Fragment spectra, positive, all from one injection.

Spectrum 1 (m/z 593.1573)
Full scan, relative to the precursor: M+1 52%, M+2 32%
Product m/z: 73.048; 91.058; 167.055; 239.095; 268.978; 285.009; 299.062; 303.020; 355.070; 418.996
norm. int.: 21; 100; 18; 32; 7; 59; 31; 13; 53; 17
Reads as siloxane background ion. Observed at 2.4 min.

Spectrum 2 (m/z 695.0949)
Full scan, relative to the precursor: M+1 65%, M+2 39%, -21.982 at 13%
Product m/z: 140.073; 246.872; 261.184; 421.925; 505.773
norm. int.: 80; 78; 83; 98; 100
Reads as inorganic or metal-containing ion. Observed at 2.4 min.

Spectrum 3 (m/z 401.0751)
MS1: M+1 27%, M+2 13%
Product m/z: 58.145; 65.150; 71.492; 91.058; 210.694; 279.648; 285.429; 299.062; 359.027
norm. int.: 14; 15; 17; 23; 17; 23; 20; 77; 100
Reads as siloxane background ion. Observed at 2.4 min.

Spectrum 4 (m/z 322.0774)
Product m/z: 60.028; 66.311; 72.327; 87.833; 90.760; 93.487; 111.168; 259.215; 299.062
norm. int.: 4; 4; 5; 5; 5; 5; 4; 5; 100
Reads as siloxane background ion. This scan alone may not settle the call. Observed at 2.4 min.

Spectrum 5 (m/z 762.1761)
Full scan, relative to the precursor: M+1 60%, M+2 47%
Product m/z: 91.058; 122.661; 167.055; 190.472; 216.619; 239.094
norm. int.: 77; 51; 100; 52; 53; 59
Reads as siloxane background ion. Observed at 2.4 min.

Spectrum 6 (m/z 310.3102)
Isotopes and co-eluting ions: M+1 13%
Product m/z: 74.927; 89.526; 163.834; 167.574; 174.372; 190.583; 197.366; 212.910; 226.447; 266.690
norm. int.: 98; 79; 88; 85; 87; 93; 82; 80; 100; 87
Tentative composition C20H40NO+. This scan alone may not settle the call. Some main peaks are unassigned, so the spectrum may be mixed. Observed at 2.4 min.

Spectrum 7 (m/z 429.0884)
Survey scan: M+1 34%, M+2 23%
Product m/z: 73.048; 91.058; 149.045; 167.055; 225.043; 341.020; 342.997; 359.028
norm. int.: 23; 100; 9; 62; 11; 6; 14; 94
Reads as siloxane background ion. Observed at 2.4 min.

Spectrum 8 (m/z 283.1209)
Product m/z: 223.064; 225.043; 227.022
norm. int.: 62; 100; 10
Reads as siloxane background ion. Observed at 2.4 min.

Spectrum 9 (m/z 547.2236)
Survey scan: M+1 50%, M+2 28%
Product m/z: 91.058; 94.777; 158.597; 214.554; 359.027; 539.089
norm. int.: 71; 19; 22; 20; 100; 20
Reads as siloxane background ion. Observed at 2.4 min.

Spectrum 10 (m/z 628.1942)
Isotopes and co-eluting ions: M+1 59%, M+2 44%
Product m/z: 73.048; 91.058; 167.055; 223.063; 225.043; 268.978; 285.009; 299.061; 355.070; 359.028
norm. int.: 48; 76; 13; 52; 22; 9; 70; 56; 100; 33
Reads as siloxane background ion. Observed at 2.4 min.

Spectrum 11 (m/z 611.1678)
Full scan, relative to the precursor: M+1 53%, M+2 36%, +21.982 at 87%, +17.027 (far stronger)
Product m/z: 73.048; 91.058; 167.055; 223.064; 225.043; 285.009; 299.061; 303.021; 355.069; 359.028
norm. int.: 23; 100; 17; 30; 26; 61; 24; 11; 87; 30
Reads as siloxane background ion. Observed at 2.4 min.

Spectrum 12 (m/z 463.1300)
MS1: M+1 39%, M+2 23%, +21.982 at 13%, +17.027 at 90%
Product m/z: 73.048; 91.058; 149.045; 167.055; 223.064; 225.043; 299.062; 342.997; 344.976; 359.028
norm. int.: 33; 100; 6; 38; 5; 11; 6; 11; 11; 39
Tentative composition C23H22F3N2O3S+. Class: Organooxygen compounds. Observed at 2.4 min.
Peak formulas, by exact mass: 91.058 C4H11S+

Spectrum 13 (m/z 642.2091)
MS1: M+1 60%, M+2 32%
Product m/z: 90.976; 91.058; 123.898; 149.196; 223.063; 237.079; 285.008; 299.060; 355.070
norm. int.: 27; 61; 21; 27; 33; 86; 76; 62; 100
Reads as siloxane background ion. Observed at 2.4 min.

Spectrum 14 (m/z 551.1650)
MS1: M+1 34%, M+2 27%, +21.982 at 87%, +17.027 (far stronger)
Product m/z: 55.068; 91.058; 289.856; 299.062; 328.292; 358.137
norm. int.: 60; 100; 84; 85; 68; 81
Reads as siloxane background ion. This scan alone may not settle the call. Observed at 2.5 min.

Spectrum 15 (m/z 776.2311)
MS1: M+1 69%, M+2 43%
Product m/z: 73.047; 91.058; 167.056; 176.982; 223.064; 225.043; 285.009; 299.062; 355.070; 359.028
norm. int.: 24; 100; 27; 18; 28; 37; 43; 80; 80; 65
Reads as siloxane background ion. Observed at 2.5 min.

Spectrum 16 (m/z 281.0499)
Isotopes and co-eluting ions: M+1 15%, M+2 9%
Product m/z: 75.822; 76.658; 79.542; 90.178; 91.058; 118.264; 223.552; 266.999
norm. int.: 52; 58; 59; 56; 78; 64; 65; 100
Reads as siloxane background ion. Observed at 2.5 min.

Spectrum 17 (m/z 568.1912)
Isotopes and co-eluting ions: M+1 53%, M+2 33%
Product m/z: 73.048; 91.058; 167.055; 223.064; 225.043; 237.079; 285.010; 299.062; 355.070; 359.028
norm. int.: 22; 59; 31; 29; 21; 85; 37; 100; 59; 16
Reads as siloxane background ion. Observed at 2.5 min.

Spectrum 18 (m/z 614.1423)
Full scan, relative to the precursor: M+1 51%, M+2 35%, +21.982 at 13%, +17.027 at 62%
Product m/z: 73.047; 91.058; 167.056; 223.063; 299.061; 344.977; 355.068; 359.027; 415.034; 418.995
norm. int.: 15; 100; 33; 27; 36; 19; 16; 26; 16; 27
Reads as siloxane background ion. Observed at 2.5 min.

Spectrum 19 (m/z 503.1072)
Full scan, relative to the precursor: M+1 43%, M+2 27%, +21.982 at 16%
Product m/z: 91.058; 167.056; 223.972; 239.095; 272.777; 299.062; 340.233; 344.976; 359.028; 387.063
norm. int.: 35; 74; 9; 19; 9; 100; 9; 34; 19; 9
Reads as siloxane background ion. Observed at 2.5 min.

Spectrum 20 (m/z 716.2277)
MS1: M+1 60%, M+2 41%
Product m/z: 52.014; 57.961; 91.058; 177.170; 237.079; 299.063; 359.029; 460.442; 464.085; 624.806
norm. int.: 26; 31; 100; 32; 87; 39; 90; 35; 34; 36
Reads as siloxane background ion. This scan alone may not settle the call. Observed at 2.5 min.

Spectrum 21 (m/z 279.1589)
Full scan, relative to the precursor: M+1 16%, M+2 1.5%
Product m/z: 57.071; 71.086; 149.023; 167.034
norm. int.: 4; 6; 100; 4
[M+H]+ of C16H22O4; best candidate, uncertain: MEHP, CCCCC(CC)COC(=O)c1ccccc1C(=O)O. Observed at 2.5 min.
Peak formulas, by exact mass: 167.034 C8H7O4+; 149.023 C8H5O3+; 71.086 C5H11+; 57.071 C4H9+
Chance of each structure for C16H22O4 [M+H]+: MEHP, CCCCC(CC)COC(=O)c1ccccc1C(=O)O, p=0.55; Dibutyl phthalate, CCCCOC(=O)c1ccccc1C(=O)OCCCC, p=0.08; Octyl hydrogen phthalate, CCCCCCCCOC(=O)c1ccccc1C(=O)O, p=0.06; Diisobutyl phthalate, CC(C)COC(=O)c1ccccc1C(=O)OCC(C)C, p=0.04; none of these, p=0.27

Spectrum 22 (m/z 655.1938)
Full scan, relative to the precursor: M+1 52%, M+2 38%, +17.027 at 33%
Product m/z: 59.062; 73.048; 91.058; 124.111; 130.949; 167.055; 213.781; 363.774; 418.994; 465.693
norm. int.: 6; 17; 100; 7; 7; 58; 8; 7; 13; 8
Reads as siloxane background ion. Observed at 2.5 min.

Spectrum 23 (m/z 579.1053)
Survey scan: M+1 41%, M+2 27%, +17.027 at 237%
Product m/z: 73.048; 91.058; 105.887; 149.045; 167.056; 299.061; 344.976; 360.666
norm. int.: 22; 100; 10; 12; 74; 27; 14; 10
Reads as siloxane background ion. Observed at 2.5 min.

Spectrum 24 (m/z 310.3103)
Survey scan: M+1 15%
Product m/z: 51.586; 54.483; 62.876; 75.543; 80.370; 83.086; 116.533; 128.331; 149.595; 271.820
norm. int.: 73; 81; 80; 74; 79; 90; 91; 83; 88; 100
Tentative composition C20H40NO+. Some main peaks are unassigned, so the spectrum may be mixed. Observed at 2.5 min.

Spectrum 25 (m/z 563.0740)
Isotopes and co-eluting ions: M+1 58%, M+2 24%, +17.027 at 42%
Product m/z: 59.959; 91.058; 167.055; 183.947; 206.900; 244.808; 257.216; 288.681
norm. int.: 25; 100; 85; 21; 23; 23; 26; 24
Reads as siloxane background ion. This scan alone may not settle the call. Observed at 2.6 min.

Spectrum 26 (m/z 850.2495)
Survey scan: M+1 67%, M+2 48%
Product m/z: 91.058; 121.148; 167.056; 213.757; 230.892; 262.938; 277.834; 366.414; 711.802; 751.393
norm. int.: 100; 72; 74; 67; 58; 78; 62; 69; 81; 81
Reads as siloxane background ion. This scan alone may not settle the call. Observed at 2.6 min.

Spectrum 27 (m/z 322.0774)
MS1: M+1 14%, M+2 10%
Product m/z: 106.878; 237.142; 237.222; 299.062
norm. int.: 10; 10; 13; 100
Reads as siloxane background ion. This scan alone may not settle the call. Observed at 2.6 min.

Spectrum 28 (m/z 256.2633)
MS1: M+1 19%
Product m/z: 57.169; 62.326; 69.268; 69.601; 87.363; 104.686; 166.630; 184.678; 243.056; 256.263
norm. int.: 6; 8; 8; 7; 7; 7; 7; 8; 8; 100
Composition C16H34NO+; not identified further. This scan alone may not settle the call. Observed at 2.6 min.

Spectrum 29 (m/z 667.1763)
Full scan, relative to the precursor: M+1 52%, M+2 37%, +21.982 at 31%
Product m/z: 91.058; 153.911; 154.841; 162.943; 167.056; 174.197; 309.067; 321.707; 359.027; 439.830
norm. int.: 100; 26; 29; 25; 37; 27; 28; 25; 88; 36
Reads as siloxane background ion. This scan alone may not settle the call. Observed at 2.6 min.

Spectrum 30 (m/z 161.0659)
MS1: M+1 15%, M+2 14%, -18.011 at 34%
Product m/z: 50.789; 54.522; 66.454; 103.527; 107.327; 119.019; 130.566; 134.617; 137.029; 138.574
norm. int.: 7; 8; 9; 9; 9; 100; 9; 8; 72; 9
Reads as magnesium adduct ion (MgC5H13O4+). This scan alone may not settle the call. Observed at 2.6 min.

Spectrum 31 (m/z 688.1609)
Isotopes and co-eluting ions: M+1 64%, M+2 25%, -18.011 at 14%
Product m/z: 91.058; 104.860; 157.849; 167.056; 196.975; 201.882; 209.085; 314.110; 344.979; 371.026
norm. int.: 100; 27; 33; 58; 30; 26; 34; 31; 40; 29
Reads as siloxane background ion. This scan alone may not settle the call. Observed at 2.7 min.

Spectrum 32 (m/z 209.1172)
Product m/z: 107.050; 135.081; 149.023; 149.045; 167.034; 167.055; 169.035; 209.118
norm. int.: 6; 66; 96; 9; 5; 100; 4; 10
Tentative composition C12H17O3+. Possibly formed in the source. Some main peaks are unassigned, so the spectrum may be mixed. The spectrum may be mixed. Observed at 2.7 min.

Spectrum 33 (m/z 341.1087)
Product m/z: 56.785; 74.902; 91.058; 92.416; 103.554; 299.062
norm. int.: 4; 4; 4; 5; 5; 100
Reads as siloxane background ion. This scan alone may not settle the call. Observed at 2.7 min.

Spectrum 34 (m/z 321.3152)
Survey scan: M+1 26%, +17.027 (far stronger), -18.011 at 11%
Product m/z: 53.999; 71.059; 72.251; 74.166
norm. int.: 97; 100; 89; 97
Tentative composition C22H41O+. This scan alone may not settle the call. Some main peaks are unassigned, so the spectrum may be mixed. Observed at 2.7 min.

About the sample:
Species: Homo sapiens
Instrument: Thermo Scientific Q Exactive Orbitrap
Clinical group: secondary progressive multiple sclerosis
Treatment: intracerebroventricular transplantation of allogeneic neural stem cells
Method: lipidomics positive mode
Material: cerebrospinal fluid
Time: 1 month after transplantation
This injection: time group: FU1
Data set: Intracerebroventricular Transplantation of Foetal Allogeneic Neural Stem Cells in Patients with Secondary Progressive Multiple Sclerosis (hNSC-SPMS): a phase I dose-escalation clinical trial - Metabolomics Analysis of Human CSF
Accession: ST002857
